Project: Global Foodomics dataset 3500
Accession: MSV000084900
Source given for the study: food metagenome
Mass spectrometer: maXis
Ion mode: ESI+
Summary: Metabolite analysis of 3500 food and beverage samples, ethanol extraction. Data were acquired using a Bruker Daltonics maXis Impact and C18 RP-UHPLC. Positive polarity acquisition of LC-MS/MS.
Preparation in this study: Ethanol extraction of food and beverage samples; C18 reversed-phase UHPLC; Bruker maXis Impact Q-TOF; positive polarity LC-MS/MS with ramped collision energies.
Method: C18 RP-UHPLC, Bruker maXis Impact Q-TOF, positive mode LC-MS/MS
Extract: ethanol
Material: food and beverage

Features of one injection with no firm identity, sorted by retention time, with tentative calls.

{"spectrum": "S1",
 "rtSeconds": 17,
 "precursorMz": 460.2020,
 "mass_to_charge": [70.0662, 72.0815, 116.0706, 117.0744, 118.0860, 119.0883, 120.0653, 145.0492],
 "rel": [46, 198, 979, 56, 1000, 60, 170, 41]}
Low-mass fragments fit 120.0653 C4H10NO3+, 118.0860 C5H12NO2+, 116.0706 C5H10NO2+, 72.0815 C4H10N+. Formula candidates: C17H34NO13+ 0.63; C21H34NO8S+ 0.12.

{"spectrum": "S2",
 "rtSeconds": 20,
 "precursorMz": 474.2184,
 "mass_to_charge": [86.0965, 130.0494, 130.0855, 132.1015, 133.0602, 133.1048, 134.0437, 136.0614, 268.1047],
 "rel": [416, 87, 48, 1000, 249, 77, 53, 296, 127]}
Ion formula probably C19H32N5O9+. A better scan would help confirm this.
Candidates for C19H31N5O9 [M+H]+, with the chance of each: CC(C)C(N)C(=O)NC(CC(=O)O)C(=O)NCC(=O)N1CCCC1C(=O)NC(CO)C(=O)O (in silico): 11%; not listed: 89%
Annotated peaks: 86.0965 C5H12N+; 130.0494 C5H8NO3+; 130.0855 C6H12NO2+; 132.1015 C6H14NO2+; 133.0602 C4H9N2O3+; 136.0614 C5H6N5+; 268.1047 C10H14N5O4+

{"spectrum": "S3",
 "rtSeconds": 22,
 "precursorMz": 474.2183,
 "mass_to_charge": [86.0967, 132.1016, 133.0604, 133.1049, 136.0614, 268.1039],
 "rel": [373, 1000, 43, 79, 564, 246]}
Likely formula C19H31N5O9 ([M+H]+, ion C19H32N5O9+). A better scan would help confirm this.
Candidates for C19H31N5O9 [M+H]+, with the chance of each: CC(C)C(N)C(=O)NC(CC(=O)O)C(=O)NCC(=O)N1CCCC1C(=O)NC(CO)C(=O)O (in silico): 14%; not listed: 86%
Annotated peaks: 86.0967 C5H12N+; 132.1016 C6H14NO2+; 133.0604 C4H9N2O3+; 136.0614 C5H6N5+

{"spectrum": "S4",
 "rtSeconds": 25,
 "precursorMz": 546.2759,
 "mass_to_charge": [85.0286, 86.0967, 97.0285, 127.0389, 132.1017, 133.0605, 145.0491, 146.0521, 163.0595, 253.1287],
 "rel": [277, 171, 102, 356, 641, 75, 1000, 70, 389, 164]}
Low-mass fragments fit 97.0285 C5H5O2+, 86.0967 C5H12N+, 85.0286 C4H5O2+. Possible markers: 86.0967 (leucine or isoleucine immonium).

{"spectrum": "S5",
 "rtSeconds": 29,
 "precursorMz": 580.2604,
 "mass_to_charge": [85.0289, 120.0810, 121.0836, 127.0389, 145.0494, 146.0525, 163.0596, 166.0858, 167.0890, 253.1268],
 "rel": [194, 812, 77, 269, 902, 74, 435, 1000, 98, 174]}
Low-mass fragments fit 120.0810 C8H10N+, 85.0289 C4H5O2+. Possible markers: 120.0810 (phenylalanine immonium).

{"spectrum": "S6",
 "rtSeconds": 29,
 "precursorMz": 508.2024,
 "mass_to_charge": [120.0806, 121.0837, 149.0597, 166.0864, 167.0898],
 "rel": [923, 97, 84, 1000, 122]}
Ion formula probably C21H34NO13+. This ion alone may not settle the call.
Annotated peaks: 120.0806 C8H10N+; 149.0597 C9H9O2+; 166.0864 C9H12NO2+

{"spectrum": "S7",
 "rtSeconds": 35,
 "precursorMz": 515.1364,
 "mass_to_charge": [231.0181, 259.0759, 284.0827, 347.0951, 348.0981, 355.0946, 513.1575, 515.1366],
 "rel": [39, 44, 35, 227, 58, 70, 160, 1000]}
Ion formula probably C20H28NaO14+.

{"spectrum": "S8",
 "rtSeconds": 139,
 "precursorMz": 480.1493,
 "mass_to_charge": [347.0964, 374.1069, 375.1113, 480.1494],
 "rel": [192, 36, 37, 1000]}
Likely amygdalin, N#CC(OC1OC(COC2OC(CO)C(O)C(O)C2O)C(O)C(O)C1O)c1ccccc1 or a close isomer (C20H27NO11, [M+Na]+).
Candidates for C20H27NO11 [M+Na]+, with the chance of each: amygdalin, N#CC(OC1OC(COC2OC(CO)C(O)C(O)C2O)C(O)C(O)C1O)c1ccccc1: 21%; N#CC(OC1OC(CO)C(OC2OC(CO)C(O)C(O)C2O)C(O)C1O)c1ccccc1: 4%; not listed: 75%

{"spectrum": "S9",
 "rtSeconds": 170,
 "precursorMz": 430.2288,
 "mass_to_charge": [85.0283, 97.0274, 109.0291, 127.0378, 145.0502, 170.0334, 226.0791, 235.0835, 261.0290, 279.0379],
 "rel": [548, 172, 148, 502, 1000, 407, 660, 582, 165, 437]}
Low-mass fragments fit 109.0291 C6H5O2+, 85.0283 C4H5O2+.

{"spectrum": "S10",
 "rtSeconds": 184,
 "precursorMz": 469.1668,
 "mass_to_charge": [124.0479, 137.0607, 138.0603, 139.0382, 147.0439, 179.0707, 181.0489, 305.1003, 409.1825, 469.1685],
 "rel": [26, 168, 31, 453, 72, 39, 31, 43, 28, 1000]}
Likely formula C20H30O11 ([M+Na]+, ion C20H30NaO11+). Likely class: Organooxygen compounds. This ion alone may not settle the call.
Annotated peaks: 139.0382 C7H7O3+; 147.0439 C9H7O2+; 179.0707 C10H11O3+; 181.0489 C9H9O4+; 305.1003 C14H18NaO6+; 469.1685 C20H30NaO11+ precursor

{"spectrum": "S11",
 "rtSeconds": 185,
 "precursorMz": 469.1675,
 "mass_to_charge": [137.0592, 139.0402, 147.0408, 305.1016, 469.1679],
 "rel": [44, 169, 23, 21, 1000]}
The ion is C20H30NaO11+. This ion alone may not settle the call.

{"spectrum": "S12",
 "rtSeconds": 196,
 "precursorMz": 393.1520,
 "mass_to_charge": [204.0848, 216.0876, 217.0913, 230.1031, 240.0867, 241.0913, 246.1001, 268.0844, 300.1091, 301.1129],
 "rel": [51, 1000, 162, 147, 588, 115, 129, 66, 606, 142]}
Tentatively COC(=O)NC(C(=O)OC)C(O)Cc1c(C)nc2n(C)c3nc[nH]c3c(=O)n12 (C16H20N6O6, [M+H]+). Likely class: Carboxylic acids and derivatives.
Candidates for C16H20N6O6 [M+H]+, with the chance of each: COC(=O)NC(C(=O)OC)C(O)Cc1c(C)nc2n(C)c3nc[nH]c3c(=O)n12: 66%; COC(=O)NC(CC(O)c1c(C)nc2n(C)c3nc[nH]c3c(=O)n12)C(=O)OC (in silico): 3%; not listed: 31%
Annotated peaks: 246.1001 C13H14N2O3+•; 300.1091 C14H14N5O3+ loss of C2H7NO3

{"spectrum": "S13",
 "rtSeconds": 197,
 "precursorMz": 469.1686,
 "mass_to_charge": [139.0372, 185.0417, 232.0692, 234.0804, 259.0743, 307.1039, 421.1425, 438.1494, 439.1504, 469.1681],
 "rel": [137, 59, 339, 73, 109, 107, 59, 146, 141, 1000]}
Likely formula C20H30O11 ([M+Na]+, ion C20H30NaO11+). A better scan would help confirm this.
Candidates for C20H30O11 [M+Na]+, with the chance of each: COc1cc(C=CCO)cc(OC)c1OC(CO)COC1OC(CO)C(O)C(O)C1O: 33%; not listed: 67%
Annotated peaks: 139.0372 C5H8NaO3+; 185.0417 C6H10NaO5+; 232.0692 C11H13NaO4+•; 307.1039 C12H19O9+; 438.1494 C19H27NaO10+•; 469.1681 C20H30NaO11+ precursor

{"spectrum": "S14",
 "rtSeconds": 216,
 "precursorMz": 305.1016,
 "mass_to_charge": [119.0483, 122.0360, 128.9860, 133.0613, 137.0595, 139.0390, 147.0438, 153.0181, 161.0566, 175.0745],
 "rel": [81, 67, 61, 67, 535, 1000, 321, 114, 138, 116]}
Tentatively Symplocosidin, COc1cc(C2Oc3cc(O)cc(O)c3CC2O)ccc1O (C16H16O6, [M+H]+). Likely class: Flavonoids.
Candidates for C16H16O6 [M+H]+, with the chance of each: Symplocosidin, COc1cc(C2Oc3cc(O)cc(O)c3CC2O)ccc1O: 55%; 4'-O-Methylcatechin, COc1ccc(C2Oc3cc(O)cc(O)c3CC2O)cc1O: 10%; not listed: 35%
Annotated peaks: 119.0483 C8H7O+; 137.0595 C8H9O2+; 139.0390 C7H7O3+; 147.0438 C9H7O2+; 153.0181 C7H5O4+; 175.0745 C11H11O2+

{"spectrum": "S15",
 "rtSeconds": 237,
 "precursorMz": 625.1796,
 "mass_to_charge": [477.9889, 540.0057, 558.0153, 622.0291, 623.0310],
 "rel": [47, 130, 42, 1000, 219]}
The ion is C28H33O16+. Much of the strong signal is not assigned to this ion.

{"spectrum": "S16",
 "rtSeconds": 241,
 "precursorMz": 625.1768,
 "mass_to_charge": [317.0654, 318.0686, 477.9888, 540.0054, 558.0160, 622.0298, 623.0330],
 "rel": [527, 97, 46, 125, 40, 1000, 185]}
The ion is C28H33O16+. Much of the strong signal is not assigned to this ion.

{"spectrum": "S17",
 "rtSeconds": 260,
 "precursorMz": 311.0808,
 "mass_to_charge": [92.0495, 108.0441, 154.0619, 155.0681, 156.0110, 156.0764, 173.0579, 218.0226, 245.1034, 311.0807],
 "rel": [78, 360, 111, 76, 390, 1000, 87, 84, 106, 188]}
Likely Sulfadimethoxine, COc1cc(NS(=O)(=O)c2ccc(N)cc2)nc(OC)n1 (C12H14N4O4S, [M+H]+).
Candidates for C12H14N4O4S [M+H]+, with the chance of each: Sulfadimethoxine, COc1cc(NS(=O)(=O)c2ccc(N)cc2)nc(OC)n1: 79%; sulphamoprine, COc1cc(OC)nc(NS(=O)(=O)c2ccc(N)cc2)n1: 9%; Sulfadoxine, COc1ncnc(NS(=O)(=O)c2ccc(N)cc2)c1OC: 5%; not listed: 7%
Annotated peaks: 92.0495 C6H6N+ (*c1ccc(N)cc1); 108.0441 C6H6NO+; 154.0619 C6H8N3O2+ (*Nc1cc(OC)nc(OC)n1); 156.0110 C6H6NO2S+ (*S(=O)(=O)c1ccc(N)cc1); 156.0764 C6H10N3O2+ (*Nc1cc(OC)nc(OC)n1); 218.0226 C6H8N3O4S+ (*S(=O)(=O)Nc1cc(OC)nc(OC)n1); 245.1034 C12H13N4O2+ loss of H2O2S; 311.0807 C12H15N4O4S+ precursor

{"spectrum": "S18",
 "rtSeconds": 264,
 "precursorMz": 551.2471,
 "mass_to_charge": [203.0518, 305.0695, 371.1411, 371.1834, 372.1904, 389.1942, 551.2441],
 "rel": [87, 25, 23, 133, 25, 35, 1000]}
Ion formula probably C26H40NaO11+.
Annotated peaks: 203.0518 C6H12NaO6+; 371.1834 C20H28NaO5+; 372.1904 C20H29NaO5+•; 389.1942 C20H30NaO6+; 551.2441 C26H40NaO11+ precursor

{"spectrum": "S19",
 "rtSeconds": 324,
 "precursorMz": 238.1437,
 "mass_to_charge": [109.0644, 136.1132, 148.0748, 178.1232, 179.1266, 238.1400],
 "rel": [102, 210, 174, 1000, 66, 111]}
Likely formula C13H19NO3 ([M+H]+, ion C13H20NO3+).
Annotated peaks: 109.0644 C7H9O+; 148.0748 C9H10NO+ loss of C4H10O2; 178.1232 C11H16NO+ loss of C2H4O2

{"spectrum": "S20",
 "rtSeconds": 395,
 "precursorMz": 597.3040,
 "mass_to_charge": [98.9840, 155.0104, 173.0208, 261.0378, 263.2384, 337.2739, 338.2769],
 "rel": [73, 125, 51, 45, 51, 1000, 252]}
Tentatively the lipid LPI 18:2 (C27H49O12P, [M+H]+).
Annotated peaks: 98.9840 H4O4P+; 155.0104 C3H8O5P+; 173.0208 C3H10O6P+; 263.2384 C18H31O+; 337.2739 C21H37O3+

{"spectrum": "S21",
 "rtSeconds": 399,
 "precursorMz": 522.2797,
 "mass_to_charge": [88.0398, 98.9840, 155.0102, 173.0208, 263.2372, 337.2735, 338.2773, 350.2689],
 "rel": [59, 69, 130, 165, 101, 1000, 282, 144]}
Probably LPS 18:2, C24H44NO9P, as [M+H]+.
Annotated peaks: 88.0398 C3H6NO2+; 98.9840 H4O4P+; 155.0102 C3H8O5P+; 173.0208 C3H10O6P+; 263.2372 C18H31O+; 337.2735 C21H37O3+; 350.2689 C21H36NO3+

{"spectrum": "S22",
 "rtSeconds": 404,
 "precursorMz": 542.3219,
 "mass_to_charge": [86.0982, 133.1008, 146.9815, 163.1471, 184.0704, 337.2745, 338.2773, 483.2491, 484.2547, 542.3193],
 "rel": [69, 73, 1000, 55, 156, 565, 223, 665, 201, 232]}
Likely formula C26H50NO7P ([M+Na]+, ion C26H50NNaO7P+).
Annotated peaks: 133.1008 C10H13+; 146.9815 C2H5NaO4P+; 163.1471 C12H19+; 337.2745 C21H37O3+; 483.2491 C23H41NaO7P+ loss of C3H9N; 542.3193 C26H50NNaO7P+ precursor

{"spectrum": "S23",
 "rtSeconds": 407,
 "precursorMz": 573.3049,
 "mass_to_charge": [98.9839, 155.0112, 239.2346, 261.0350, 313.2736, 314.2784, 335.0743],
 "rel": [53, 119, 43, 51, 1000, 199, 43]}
Probably LPI 16:0, C25H49O12P, as [M+H]+.
Annotated peaks: 98.9839 H4O4P+; 155.0112 C3H8O5P+; 313.2736 C19H37O3+; 335.0743 C9H20O11P+

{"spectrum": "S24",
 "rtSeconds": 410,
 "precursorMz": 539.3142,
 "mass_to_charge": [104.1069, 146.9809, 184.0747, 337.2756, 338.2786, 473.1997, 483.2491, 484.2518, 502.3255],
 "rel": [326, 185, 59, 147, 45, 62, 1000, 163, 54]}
Neutral losses: C4H8 to 483.2491. Low-mass fragments fit 104.1069 C5H14NO+. Possible markers: 104.1069 (choline).

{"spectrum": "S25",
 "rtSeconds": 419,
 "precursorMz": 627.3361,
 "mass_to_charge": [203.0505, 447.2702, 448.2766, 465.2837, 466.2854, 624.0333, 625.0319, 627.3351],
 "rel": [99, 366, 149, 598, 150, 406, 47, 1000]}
Likely formula C30H52O12 ([M+Na]+, ion C30H52NaO12+).
Candidates for C30H52O12 [M+Na]+, with the chance of each: CCCCCC=CCC=CCCCCCCCC(=O)OCC1(OC2OC(CO)C(O)C(O)C2O)OC(CO)C(O)C1O: 18%; CCCCCC=CCC=CCCCCCCCC(=O)OC1C(O)C(CO)OC1(CO)OC1OC(CO)C(O)C(O)C1O: 9%; CCCCCC=CCC=CCCCCCCCC(=O)OCC1OC(OC2(CO)OC(CO)C(O)C2O)C(O)C(O)C1O: 9%; CCCCCC=CCC=CCCCCCCCC(=O)C1(O)C(O)C(CO)OC(OC2(CO)OC(CO)C(O)C2O)C1O: 4%; not listed: 60%
Annotated peaks: 447.2702 C24H40NaO6+; 448.2766 C24H41NaO6+•; 627.3351 C30H52NaO12+ precursor

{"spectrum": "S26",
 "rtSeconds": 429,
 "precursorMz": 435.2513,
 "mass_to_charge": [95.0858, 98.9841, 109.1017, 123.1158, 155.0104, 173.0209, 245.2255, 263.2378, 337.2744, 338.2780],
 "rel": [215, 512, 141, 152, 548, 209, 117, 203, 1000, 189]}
Tentatively the lipid LPA 18:2 (C21H39O7P, [M+H]+).
Annotated peaks: 95.0858 C7H11+; 98.9841 H4O4P+; 109.1017 C8H13+; 123.1158 C9H15+; 155.0104 C3H8O5P+; 173.0209 C3H10O6P+; 245.2255 C18H29+; 263.2378 C18H31O+; 337.2744 C21H37O3+ loss of H3PO4

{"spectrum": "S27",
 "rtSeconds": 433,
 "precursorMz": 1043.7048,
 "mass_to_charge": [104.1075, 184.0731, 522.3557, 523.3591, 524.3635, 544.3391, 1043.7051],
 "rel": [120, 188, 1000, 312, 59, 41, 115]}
The ion is C52H105N2O14P2+. Much of the strong signal is not assigned to this ion.

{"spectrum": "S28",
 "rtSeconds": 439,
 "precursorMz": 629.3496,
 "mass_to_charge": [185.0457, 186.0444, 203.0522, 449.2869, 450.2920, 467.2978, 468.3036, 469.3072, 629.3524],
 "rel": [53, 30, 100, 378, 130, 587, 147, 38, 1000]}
Tentatively CCCCCCCCC=CCCCCCCCC(=O)OCC1OC(OC2(CO)OC(CO)C(O)C2O)C(O)C(O)C1O or a related isomer (C30H54O12, [M+Na]+).
Candidates for C30H54O12 [M+Na]+, with the chance of each: CCCCCCCCC=CCCCCCCCC(=O)OCC1OC(CO)(OC2OC(CO)C(O)C(O)C2O)C(O)C1O: 12%; CCCCCCCCC=CCCCCCCCC(=O)OCC1OC(OC2OC(CO)C(O)C(O)C2O)C(O)C(O)C1O: 6%; CCCCCCCCC=CCCCCCCCC(=O)OC1C(O)C(CO)OC1(CO)OC1OC(CO)C(O)C(O)C1O: 6%; CCCCCCCCC=CCCCCCCCC(=O)OCC1OC(OC2(CO)OC(CO)C(O)C2O)C(O)C(O)C1O: 6%; CCCCCCCCC=CCCCCCCCC(=O)OCC1(OC2OC(CO)C(O)C(O)C2O)OC(CO)C(O)C1O: 4%; not listed: 66%
Annotated peaks: 203.0522 C6H12NaO6+; 449.2869 C24H42NaO6+; 467.2978 C24H44NaO7+; 629.3524 C30H54NaO12+ precursor

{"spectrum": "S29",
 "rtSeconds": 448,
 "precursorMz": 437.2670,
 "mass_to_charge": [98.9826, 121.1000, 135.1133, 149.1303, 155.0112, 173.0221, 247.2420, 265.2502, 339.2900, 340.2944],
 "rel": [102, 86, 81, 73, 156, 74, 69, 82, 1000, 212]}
Likely formula C21H41O7P ([M+H]+, ion C21H42O7P+). Likely class: Glycerophospholipids. A better scan would help confirm this.
Candidates for C21H41O7P [M+H]+, with the chance of each: CCCCCCC=CCCCCCCCC(=O)OCC(O)COP(=O)(O)OCC (in silico): 15%; not listed: 85%
Annotated peaks: 155.0112 C3H8O5P+; 247.2420 C18H31+; 339.2900 C21H39O3+ loss of H3PO4

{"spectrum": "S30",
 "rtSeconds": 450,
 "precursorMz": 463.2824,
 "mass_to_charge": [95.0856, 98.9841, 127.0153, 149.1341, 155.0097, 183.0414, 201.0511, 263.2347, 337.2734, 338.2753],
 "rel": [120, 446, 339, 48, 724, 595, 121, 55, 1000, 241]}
Tentatively CCCCCC=CCC=CCCCCCCCC(=O)OCC(O)COP(=O)(O)OCC or a related isomer (C23H43O7P, [M+H]+).
Candidates for C23H43O7P [M+H]+, with the chance of each: CCCCCC=CCC=CCCCCCCCC(=O)OCC(O)COP(=O)(O)OCC: 41%; CCCCCC=CCC=CCCCCCCCC(=O)OC(CO)COP(=O)(O)OCC (in silico): 5%; not listed: 54%
Annotated peaks: 95.0856 C7H11+; 98.9841 H4O4P+; 127.0153 C2H8O4P+; 155.0097 C3H8O5P+; 183.0414 C5H12O5P+; 201.0511 C5H14O6P+; 337.2734 C21H37O3+
